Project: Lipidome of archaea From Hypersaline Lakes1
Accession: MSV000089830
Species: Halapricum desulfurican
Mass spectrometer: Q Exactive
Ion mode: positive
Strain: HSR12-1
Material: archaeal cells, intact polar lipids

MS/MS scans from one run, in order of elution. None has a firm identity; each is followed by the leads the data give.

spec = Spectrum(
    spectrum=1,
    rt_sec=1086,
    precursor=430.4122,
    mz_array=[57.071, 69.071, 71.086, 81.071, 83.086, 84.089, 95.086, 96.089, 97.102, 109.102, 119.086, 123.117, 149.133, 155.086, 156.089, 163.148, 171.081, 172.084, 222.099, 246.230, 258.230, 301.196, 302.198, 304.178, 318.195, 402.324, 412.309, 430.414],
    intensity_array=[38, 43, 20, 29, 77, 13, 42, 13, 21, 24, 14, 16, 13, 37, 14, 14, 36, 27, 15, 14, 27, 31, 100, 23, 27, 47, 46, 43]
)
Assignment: Small ions: 109.102 C8H13+, 95.086 C7H11+, 83.086 C6H11+, 81.071 C6H9+, 69.071 C5H9+.

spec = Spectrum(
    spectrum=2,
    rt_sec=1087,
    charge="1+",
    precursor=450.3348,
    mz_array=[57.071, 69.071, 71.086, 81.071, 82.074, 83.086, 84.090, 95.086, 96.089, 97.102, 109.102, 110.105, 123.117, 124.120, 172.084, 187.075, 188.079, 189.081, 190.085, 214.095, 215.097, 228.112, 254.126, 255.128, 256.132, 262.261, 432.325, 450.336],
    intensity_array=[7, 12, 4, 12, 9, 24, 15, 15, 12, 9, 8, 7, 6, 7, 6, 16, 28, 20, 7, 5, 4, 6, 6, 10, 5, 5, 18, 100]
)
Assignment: Mass differences fit H2O to 432.325. Small ions: 109.102 C8H13+, 97.102 C7H13+, 95.086 C7H11+, 83.086 C6H11+, 81.071 C6H9+.

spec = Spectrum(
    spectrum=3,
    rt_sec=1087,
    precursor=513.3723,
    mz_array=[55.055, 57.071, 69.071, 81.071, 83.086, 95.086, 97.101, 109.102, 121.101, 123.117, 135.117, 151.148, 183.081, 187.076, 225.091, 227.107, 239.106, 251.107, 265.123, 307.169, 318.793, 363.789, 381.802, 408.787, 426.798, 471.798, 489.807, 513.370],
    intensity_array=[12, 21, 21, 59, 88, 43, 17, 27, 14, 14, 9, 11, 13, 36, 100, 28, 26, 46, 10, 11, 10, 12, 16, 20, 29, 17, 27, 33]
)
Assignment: Tentatively CC(C)=CCCC(C)=CCCC(C)=CCCC(C)=CCCC(C)=CCC1=C(C)C(=O)c2ccccc2C1=O or a related isomer (C36H48O2, [M+H]+). Class: Prenol lipids. Confidence 0.51.
Possible structures for C36H48O2 [M+H]+ (probability): 0.33 CC(C)=CCCC(C)=CCCC(C)=CCCC(C)=CCCC(C)=CCC1=C(C)C(=O)c2ccccc2C1=O; 0.67 not listed

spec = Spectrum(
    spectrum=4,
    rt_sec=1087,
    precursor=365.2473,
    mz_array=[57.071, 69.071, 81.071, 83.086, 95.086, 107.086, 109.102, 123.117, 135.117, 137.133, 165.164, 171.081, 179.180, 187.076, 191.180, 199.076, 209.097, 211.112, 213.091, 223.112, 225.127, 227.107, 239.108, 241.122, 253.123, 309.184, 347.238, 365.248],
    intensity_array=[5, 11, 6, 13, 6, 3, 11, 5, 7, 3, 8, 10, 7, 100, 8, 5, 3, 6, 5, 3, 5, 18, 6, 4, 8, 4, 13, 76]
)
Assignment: Best ion formula, uncertain: C25H33O2+. Confidence 0.53.

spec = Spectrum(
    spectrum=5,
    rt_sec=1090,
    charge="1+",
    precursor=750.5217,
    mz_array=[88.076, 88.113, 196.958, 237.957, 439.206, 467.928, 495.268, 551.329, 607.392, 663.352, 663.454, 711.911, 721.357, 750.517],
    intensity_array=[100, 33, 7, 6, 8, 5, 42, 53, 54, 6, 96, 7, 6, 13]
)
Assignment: Candidate ion formulas, none certain: C48H68N3O4+ (73% of fragment height). Small ions: 88.113 C5H14N+, 88.076 C4H10NO+.

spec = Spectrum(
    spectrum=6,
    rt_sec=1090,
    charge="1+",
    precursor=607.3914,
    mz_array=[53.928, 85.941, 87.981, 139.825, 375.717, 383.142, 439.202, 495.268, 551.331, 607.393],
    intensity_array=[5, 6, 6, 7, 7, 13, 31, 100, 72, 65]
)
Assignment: C38H56O4P+; most likely C38H55O4P as [M+H]+. No structure assigned. Confidence 0.86.
Possible structures for C38H55O4P [M+H]+ (probability): 0.16 CC(C)(C)c1ccc(OP(=O)(Oc2ccc(C(C)(C)C)cc2C(C)(C)C)Oc2ccc(C(C)(C)C)cc2C(C)(C)C)cc1 (in silico); 0.04 (2-tert-butylphenyl) bis(2,4-ditert-butylphenyl) phosphate, CC(C)(C)c1ccc(OP(=O)(Oc2ccccc2C(C)(C)C)Oc2ccc(C(C)(C)C)cc2C(C)(C)C)c(C(C)(C)C)c1; 0.80 not listed

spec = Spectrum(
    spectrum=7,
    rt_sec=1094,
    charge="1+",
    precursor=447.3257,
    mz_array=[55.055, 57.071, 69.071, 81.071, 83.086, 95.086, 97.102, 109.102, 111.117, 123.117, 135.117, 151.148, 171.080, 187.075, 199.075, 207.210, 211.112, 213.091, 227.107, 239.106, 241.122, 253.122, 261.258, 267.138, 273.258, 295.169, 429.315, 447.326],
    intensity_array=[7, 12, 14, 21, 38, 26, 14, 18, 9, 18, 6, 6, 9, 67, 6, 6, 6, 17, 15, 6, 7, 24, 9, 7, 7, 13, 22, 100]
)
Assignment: C31H43O2+; most likely C31H42O2 as [M+H]+. No structure assigned. Confidence 0.77.
Possible structures for C31H42O2 [M+H]+ (probability): 0.12 CC(=CCCC(C)=CCC1=C(C)C(=O)c2ccccc2C1=O)CCC=C(C)CCCC(C)C (in silico); 0.04 CC(C)=CCCC(C)=CCCC(C)=CCCC1(C)CCc2c(C)c(O)c3ccccc3c2O1; 0.84 not listed

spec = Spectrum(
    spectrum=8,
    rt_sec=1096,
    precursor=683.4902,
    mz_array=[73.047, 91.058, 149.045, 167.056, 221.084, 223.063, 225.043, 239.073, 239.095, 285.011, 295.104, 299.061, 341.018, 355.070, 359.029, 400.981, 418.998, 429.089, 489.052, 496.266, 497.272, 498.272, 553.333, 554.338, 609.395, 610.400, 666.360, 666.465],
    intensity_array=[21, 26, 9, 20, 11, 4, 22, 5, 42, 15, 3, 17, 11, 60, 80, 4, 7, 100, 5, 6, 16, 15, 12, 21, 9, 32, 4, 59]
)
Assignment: Likely siloxane background ion. Confidence 0.95.

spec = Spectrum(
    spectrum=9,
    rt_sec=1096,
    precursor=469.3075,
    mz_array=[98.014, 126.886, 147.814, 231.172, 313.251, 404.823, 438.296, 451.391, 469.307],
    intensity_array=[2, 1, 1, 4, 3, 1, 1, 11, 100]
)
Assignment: The ion is C31H42NaO2+. Another ion of the same compound would help confirm this.

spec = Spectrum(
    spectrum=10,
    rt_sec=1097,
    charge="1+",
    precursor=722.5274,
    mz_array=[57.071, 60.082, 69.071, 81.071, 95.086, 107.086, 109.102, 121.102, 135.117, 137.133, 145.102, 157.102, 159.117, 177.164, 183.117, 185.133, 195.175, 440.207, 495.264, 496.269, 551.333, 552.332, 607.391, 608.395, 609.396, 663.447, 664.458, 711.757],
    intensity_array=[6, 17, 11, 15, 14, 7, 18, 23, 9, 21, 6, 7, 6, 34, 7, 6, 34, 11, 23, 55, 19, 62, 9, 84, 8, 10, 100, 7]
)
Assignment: Small ions: 121.102 C9H13+, 109.102 C8H13+, 95.086 C7H11+, 81.071 C6H9+, 69.071 C5H9+.

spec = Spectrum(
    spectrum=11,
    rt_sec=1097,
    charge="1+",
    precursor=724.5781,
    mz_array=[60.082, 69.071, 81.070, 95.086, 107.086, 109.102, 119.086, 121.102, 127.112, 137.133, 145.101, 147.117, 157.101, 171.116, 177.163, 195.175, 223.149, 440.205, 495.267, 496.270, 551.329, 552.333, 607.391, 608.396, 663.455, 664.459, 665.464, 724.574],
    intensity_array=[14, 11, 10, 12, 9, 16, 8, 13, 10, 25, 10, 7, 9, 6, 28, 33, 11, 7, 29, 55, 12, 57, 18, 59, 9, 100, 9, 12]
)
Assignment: Small ions: 121.102 C9H13+, 109.102 C8H13+, 95.086 C7H11+, 81.070 C6H9+, 69.071 C5H9+.

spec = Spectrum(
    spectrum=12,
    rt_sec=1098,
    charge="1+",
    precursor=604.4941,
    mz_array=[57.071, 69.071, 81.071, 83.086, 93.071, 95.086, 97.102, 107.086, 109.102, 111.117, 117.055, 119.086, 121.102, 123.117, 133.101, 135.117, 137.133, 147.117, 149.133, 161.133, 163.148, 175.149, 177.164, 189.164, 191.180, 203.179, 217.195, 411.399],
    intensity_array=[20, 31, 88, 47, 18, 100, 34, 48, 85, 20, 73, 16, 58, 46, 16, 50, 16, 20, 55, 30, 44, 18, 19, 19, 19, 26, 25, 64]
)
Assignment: C37H66NO5+; most likely C37H62O5 as [M+NH4]+. No structure assigned. Confidence 0.78.

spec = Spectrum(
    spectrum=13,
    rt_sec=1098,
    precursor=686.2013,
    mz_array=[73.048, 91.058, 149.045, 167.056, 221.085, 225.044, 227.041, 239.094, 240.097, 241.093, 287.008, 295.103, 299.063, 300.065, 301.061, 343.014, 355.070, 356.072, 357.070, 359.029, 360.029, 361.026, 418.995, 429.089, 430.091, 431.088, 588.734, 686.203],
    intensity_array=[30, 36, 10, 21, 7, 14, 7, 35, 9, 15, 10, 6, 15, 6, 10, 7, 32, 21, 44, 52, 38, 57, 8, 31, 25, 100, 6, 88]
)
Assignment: Likely siloxane background ion. Confidence 0.95.

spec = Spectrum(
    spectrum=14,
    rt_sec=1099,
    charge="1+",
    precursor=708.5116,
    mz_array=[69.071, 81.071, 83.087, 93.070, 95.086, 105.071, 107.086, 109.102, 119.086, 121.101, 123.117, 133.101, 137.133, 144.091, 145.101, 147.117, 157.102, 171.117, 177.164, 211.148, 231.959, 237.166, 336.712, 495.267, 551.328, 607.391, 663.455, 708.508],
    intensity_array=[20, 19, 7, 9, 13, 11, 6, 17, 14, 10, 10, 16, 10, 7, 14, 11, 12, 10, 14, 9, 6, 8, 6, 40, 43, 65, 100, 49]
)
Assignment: Mass differences fit C2H7N to 663.455. Small ions: 133.101 C10H13+, 119.086 C9H11+, 109.102 C8H13+, 81.071 C6H9+, 69.071 C5H9+.

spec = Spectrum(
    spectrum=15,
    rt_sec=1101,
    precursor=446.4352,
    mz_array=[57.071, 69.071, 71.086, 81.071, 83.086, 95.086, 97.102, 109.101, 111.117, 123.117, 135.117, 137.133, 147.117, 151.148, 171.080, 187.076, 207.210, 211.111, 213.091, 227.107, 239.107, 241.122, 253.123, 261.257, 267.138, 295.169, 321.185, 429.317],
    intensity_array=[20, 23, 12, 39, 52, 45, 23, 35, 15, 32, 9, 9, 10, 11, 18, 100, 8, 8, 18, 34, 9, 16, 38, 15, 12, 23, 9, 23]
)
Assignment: Small ions: 123.117 C9H15+, 109.101 C8H13+, 95.086 C7H11+, 83.086 C6H11+, 81.071 C6H9+.

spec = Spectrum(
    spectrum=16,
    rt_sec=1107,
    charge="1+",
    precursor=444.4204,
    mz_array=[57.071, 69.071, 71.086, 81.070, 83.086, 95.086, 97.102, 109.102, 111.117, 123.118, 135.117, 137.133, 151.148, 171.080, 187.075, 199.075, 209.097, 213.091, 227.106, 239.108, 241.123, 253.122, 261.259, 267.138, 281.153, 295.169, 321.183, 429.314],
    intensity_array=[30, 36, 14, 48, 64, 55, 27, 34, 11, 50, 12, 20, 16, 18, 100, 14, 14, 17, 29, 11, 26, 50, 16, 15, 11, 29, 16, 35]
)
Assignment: Best ion formula, uncertain: C30H54NO+. Confidence 0.55.

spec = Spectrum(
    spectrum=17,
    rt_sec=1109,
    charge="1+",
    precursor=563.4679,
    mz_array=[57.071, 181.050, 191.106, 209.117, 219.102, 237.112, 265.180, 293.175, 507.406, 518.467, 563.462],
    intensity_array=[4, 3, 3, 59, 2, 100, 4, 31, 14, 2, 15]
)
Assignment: C35H63O5+; most likely C35H62O5 as [M+H]+. No structure assigned.

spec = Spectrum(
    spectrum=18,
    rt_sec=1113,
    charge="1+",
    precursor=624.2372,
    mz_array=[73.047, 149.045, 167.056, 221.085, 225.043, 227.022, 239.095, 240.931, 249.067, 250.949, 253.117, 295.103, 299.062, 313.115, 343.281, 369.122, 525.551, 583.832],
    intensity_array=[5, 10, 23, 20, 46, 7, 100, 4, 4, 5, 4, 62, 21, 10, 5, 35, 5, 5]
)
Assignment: Likely siloxane background ion. Confidence 0.95.

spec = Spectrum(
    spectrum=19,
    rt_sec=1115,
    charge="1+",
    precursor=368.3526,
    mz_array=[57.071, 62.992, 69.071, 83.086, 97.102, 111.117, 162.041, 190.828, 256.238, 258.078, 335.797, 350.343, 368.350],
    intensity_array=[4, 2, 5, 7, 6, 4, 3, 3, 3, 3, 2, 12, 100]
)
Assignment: Candidate ion formulas, none certain: C23H46NO2+ (52% of fragment height). Top candidate: [M+H]+ of C23H45NO2. Mass differences fit H2O to 350.343. Small ions: 111.117 C8H15+, 97.102 C7H13+, 83.086 C6H11+, 69.071 C5H9+.
